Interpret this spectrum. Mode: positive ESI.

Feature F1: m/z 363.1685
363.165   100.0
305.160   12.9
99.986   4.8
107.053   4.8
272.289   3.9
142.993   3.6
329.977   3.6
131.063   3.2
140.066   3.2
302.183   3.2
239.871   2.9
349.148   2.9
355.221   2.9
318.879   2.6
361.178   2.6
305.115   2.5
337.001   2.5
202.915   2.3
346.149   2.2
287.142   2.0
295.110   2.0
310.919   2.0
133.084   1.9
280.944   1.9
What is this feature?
Composition C20H24N2NaO3+; not identified further. This ion alone may not settle the call. RT 2.3 min.

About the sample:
Species: Homo sapiens
Acquired on: maXis impact HD
Study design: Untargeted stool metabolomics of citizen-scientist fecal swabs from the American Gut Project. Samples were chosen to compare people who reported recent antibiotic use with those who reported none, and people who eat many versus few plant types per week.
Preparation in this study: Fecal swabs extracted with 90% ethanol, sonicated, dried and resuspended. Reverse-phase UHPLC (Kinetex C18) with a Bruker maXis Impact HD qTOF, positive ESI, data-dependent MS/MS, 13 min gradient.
Extract: 90% ethanol-water
Method: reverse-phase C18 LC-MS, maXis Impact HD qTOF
Material: stool (fecal swab)
Data set: American Gut Phase 1 - Metabolomics
Keywords: human, stool, fecal, metabolome
